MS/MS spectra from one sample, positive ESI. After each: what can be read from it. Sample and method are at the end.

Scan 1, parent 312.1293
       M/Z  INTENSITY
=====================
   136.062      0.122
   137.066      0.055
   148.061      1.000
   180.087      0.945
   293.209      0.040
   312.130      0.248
Mass differences fit C5H8O4 to 180.087. Fragments: 180.087 C7H10N5O+, 148.061 C6H6N5+, 136.062 C5H6N5+. Likely COCNc1ncnc2c1ncn2C1OC(CO)C(O)C1O (C12H17N5O5, [M+H]+). Likely class: Purine nucleosides. (p = 0.72). RT = 45 s.
Structure candidates for C12H17N5O5 [M+H]+, most likely first: 0.72 COCNc1ncnc2c1ncn2C1OC(CO)C(O)C1O | 0.28 other

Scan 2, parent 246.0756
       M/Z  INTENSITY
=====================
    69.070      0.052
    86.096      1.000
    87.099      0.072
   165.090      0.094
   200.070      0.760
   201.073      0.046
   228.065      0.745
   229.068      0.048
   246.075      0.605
Mass differences fit H2O to 228.065, CH2O2 to 200.070. Main product ions: 228.065 C13H10NO3+, 200.070 C12H10NO2+. Ion C13H12NO4+, likely [M+H]+ of C13H11NO4; structure open. (p = 0.75). RT = 135 s

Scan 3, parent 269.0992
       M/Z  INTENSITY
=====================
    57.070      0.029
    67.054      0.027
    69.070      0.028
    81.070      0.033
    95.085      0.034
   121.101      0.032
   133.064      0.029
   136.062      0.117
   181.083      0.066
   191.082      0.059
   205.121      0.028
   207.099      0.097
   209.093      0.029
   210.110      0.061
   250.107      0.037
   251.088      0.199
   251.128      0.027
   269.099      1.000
Mass differences fit H2O to 251.088. Best ion formula, uncertain: C11H18NaO6+. This ion alone may not settle the call. (p = 0.90). RT = 151 s

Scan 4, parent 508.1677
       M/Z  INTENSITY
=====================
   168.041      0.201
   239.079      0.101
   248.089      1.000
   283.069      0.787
Candidate ion formulas, none certain: C24H27N3NaO8+ 0.37. RT = 167 s

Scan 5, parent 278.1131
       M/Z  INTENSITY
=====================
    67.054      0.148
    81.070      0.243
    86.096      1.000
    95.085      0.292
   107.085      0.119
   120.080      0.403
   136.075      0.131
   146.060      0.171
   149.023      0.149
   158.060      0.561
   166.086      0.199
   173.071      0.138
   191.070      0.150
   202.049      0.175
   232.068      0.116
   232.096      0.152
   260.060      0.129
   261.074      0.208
Low-mass fragments fit 136.075 C8H10NO+, 120.080 C8H10N+, 107.085 C8H11+, 95.085 C7H11+, 86.096 C5H12N+, 81.070 C6H9+, 67.054 C5H7+. Candidate ion formulas, none certain: C13H16N3O4+ 0.33. RT = 170 s

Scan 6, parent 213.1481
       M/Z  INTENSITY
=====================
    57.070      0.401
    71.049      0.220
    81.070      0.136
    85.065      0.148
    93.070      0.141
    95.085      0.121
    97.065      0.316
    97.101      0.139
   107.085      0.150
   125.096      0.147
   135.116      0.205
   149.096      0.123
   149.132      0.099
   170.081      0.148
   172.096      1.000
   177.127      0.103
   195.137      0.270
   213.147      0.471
Mass differences fit H2O to 195.137, 2 H2O to 177.127. Ion formula C12H21O3+; adduct and structure open. (p = 1.00). RT = 221 s

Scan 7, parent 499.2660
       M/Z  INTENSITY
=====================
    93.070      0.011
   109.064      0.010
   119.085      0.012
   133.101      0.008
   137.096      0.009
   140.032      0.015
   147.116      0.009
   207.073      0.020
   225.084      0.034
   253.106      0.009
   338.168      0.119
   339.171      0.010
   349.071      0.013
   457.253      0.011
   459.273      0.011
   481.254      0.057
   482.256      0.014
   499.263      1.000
Best ion formula, uncertain: C27H40NaO7+. This ion alone may not settle the call. RT = 258 s

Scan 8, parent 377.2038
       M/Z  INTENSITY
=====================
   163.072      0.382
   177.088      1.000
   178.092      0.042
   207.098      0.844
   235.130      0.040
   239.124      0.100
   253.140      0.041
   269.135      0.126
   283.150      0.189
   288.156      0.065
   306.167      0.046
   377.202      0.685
Ion C18H30N2NaO5+, likely [M+Na]+ of C18H30N2O5; structure open. This ion alone may not settle the call. (p = 0.76). RT = 271 s

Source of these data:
Species: Alternaria
Mass spectrometer: Q Exactive
Study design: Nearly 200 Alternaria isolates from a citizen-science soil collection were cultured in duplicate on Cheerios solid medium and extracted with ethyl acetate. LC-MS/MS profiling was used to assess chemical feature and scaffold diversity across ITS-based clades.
Time: 3 weeks
Material: fungal culture extract
Method: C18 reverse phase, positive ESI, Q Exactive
Extract: ethyl acetate
Study: Chemical and Genetic Fungal Diversity
